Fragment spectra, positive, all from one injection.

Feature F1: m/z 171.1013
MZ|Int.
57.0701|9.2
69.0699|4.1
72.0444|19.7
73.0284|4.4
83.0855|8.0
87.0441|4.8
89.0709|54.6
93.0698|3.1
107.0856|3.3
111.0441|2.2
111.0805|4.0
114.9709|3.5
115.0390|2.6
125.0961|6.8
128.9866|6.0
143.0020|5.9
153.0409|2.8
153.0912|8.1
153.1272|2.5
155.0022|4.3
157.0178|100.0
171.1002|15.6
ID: By mass alone: 83.0855 C6H11+, 57.0701 C4H9+. Elutes at 9.3 min.

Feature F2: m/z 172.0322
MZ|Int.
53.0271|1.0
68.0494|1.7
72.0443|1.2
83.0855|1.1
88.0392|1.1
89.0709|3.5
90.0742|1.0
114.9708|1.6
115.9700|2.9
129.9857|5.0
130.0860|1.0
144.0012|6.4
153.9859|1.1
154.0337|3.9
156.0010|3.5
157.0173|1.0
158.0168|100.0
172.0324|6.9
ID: Likely metal adduct ion. Elutes at 9.4 min.

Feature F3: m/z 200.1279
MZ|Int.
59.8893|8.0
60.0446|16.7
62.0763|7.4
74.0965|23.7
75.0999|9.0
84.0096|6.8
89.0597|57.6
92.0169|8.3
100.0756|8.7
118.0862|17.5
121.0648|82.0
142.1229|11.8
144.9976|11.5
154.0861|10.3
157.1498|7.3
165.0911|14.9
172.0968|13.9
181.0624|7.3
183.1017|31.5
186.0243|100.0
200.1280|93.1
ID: Composition C10H18NO3+; not identified further. Elutes at 9.4 min.

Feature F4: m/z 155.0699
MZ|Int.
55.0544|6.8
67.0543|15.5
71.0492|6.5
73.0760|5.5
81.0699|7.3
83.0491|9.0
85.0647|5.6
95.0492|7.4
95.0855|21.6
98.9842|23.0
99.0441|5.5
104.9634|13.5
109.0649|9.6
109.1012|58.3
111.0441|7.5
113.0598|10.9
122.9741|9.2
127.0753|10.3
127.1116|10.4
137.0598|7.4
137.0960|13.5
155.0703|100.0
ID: Tentative composition C8H11O3+. Possibly formed in the source. Elutes at 9.4 min.

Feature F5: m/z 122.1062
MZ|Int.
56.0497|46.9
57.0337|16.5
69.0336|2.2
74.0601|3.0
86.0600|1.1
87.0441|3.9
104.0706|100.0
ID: Unassigned. Elutes at 9.4 min.

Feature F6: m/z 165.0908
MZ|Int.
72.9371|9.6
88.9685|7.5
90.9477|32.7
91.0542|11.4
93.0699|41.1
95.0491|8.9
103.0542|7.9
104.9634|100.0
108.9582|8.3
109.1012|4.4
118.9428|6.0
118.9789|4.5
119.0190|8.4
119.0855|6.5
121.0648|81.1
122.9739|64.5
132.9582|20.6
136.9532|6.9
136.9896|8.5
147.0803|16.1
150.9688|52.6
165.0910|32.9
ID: Tentative composition C10H13O2+. Some main peaks are unassigned, so the spectrum may be mixed. Elutes at 9.5 min.

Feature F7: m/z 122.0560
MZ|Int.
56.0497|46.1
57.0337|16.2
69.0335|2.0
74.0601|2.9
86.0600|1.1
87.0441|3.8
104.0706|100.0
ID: By mass alone: 57.0337 C3H5O+, 56.0497 C3H6N+. Elutes at 9.5 min.

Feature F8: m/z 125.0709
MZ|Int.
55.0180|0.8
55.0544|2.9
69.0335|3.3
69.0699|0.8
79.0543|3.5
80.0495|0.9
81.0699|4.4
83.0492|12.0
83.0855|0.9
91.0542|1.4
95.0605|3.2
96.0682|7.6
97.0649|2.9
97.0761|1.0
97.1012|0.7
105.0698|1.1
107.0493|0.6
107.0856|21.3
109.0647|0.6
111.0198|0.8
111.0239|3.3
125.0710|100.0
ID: Ion C6H9N2O+, likely [M+H]+ of C6H8N2O; structure open. Elutes at 9.7 min.

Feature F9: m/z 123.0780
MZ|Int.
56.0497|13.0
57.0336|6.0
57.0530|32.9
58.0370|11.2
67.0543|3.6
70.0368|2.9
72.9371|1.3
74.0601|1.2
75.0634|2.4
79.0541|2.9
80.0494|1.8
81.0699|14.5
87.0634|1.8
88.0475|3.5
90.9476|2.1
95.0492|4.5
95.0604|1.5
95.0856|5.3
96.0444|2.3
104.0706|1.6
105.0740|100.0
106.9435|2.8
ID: By mass alone: 81.0699 C6H9+, 57.0336 C3H5O+, 56.0497 C3H6N+. Elutes at 9.7 min.

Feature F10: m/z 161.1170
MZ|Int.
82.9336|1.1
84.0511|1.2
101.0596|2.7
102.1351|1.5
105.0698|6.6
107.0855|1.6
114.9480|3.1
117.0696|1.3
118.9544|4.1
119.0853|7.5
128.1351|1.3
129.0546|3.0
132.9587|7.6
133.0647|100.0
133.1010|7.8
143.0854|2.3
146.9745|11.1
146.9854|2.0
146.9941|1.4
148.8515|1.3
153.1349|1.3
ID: No confident match or formula. Elutes at 9.8 min.

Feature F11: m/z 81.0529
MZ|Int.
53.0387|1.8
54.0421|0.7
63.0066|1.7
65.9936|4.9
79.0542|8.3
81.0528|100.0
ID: Tentative composition C5H6N+. The selected precursor is its M+1 isotope peak. Elutes at 9.8 min.

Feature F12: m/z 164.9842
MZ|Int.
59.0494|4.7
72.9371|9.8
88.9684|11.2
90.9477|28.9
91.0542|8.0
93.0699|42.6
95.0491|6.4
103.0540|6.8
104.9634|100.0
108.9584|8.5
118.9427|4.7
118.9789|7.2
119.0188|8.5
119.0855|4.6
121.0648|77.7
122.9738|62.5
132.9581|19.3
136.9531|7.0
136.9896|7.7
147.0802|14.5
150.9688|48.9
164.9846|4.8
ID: Probably not a sample metabolite as such: iron adduct ion, FeC3H9O4+. Elutes at 9.9 min.

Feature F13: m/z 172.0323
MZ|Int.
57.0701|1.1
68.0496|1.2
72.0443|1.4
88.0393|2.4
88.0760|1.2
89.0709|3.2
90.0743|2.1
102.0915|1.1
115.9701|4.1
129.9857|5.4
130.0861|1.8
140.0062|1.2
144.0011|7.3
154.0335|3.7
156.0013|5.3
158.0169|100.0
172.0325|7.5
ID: Likely metal adduct ion. Elutes at 10.1 min.

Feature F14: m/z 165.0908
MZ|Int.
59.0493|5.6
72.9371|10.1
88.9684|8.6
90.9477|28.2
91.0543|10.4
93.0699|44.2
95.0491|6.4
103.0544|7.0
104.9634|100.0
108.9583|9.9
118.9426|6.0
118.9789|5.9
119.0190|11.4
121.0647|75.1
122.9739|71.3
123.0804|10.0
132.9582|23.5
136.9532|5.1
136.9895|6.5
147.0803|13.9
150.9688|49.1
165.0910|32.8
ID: Peaks explained: 147.0803 C10H11O+, 121.0647 C8H9O+, 93.0699 C7H9+. Tentative composition C10H13O2+. Some main peaks are unassigned, so the spectrum may be mixed. Elutes at 10.2 min.

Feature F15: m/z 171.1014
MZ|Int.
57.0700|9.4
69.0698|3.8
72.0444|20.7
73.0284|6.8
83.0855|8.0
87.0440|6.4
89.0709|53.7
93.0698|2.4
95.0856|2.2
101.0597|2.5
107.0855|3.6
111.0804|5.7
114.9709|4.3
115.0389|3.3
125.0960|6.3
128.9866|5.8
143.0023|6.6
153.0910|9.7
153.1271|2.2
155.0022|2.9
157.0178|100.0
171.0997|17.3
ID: Tentative composition C9H15O3+. Another ion of the same compound would help confirm this. Elutes at 10.2 min.

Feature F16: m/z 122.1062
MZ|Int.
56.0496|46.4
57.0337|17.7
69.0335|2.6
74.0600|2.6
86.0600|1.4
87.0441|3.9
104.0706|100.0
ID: Unassigned. Elutes at 10.2 min.

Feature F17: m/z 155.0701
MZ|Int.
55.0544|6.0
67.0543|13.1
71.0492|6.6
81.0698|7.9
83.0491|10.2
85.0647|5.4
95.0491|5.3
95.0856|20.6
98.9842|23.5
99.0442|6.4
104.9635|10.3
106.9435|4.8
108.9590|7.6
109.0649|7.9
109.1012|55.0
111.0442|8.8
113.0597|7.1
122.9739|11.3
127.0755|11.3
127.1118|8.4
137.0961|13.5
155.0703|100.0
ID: Tentative composition C8H11O3+. Possibly formed in the source. Elutes at 10.3 min.

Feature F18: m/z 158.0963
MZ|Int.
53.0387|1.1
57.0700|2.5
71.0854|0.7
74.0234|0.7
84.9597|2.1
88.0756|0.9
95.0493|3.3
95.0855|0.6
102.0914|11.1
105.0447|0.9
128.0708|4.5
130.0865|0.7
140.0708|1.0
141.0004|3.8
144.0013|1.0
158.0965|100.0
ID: Tentative composition C11H12N+. A better scan would help confirm this. Elutes at 10.4 min.

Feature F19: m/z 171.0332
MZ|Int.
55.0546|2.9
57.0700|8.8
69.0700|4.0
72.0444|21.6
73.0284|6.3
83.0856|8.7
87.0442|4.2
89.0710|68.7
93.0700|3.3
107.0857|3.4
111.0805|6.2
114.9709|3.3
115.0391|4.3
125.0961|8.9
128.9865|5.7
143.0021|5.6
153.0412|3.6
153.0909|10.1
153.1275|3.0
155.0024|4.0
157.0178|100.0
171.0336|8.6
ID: Probably not a sample metabolite as such: calcium adduct ion, CaC6H11O3+. Elutes at 10.5 min.

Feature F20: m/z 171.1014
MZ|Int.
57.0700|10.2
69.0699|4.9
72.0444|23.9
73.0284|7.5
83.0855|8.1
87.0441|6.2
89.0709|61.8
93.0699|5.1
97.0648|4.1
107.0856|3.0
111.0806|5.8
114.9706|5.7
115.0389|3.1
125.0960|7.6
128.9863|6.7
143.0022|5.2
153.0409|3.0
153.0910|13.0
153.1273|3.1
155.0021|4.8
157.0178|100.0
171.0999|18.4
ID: Tentative composition C9H15O3+. Another ion of the same compound would help confirm this. Elutes at 10.6 min.

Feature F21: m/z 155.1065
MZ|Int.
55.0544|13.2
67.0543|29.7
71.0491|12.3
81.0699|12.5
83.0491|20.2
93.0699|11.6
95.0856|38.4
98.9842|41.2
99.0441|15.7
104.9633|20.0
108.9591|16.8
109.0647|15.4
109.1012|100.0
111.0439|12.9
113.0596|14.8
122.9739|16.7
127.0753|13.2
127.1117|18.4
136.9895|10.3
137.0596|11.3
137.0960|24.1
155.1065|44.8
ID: Assigned ions: 109.1012 C8H13+, 95.0856 C7H11+, 67.0543 C5H7+. Ion C9H15O2+, likely [M+H]+ of C9H14O2; structure open. Elutes at 10.6 min.

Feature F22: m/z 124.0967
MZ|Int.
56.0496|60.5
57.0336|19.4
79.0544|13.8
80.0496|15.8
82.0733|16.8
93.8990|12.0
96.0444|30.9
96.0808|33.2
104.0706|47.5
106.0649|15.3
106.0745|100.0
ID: Not annotated. Elutes at 10.6 min.

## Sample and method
Acquired on: Q Exactive HF
Method: LC-HRMS Q Exactive HF, positive mode
Extract: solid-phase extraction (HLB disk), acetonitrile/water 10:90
Material: river surface water
Setting: river, Luxembourg monitoring
Project: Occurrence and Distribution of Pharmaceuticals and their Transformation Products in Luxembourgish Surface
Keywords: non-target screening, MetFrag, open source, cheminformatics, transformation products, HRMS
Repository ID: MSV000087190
